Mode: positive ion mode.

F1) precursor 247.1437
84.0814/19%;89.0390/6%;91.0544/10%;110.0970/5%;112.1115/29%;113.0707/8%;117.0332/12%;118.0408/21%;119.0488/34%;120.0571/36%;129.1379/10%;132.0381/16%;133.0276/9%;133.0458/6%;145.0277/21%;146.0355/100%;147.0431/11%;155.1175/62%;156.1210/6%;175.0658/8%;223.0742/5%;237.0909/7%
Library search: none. Formula candidates: C14H19N2O2+, score 0.78. Assuming C14H19N2O2+: fragment formulas: 155.1175 C8H15N2O+, 147.0431 C9H7O2+, 145.0277 C9H5O2+, 133.0276 C8H5O2+, 119.0488 C8H7O+, 117.0332 C8H5O+, 113.0707 C5H9N2O+, 112.1115 C7H14N+, 110.0970 C7H12N+, 91.0544 C7H7+, 89.0390 C7H5+, 84.0814 C5H10N+. RT = 3.5 min

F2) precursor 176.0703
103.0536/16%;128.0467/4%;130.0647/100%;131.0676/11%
Likely Indole-3-acetic acid, O=C(O)Cc1c[nH]c2ccccc12 (C10H9NO2, [M+H]+). (p = 0.71). RT = 3.9 min.
Possible structures for C10H9NO2 [M+H]+ (probability): Indole-3-acetic acid, O=C(O)Cc1c[nH]c2ccccc12 (71%); other (29%)
Peak assignments: 130.0647: C9H8N+ indolylmethyl (quinolinium); 103.0536: C8H7+

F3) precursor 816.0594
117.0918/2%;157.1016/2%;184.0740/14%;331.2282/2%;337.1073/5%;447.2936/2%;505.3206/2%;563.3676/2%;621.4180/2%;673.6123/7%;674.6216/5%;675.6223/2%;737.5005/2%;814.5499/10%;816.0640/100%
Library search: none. No formula scored well. Fragments with one fitting formula: 157.1016 C12H13+, 117.0918 C6H13O2+. RT = 10.3 min

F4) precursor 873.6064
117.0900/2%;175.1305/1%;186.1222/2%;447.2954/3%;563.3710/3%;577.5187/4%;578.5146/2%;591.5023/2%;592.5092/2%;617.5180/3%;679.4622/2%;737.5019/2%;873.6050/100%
Tentatively the lipid PC 42:9 (C50H82NO8P, [M+NH4]+). This scan alone may not settle the call. (p = 0.66). RT = 10.8 min.
Peak assignments: 873.6050: C50H86N2O8P+ precursor; 578.5146: C36H68NO4+; 117.0900: C6H13O2+

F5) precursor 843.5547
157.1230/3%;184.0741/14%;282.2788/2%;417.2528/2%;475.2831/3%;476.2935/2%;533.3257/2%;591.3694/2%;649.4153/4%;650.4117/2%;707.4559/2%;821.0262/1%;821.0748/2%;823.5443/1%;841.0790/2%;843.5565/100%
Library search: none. No formula scored well. Precursor loses HF to 823.5443. Fragments with one fitting formula: 157.1230 C9H17O2+. RT = 10.8 min

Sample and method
Source given for the study: food metagenome
Mass spectrometer: maXis
Sample: method: C18 reverse phase, positive ESI, maXis Impact HD; material: food; extract: ethanol-water
Title: GFOP - Food - Plate1-26;28
Accession: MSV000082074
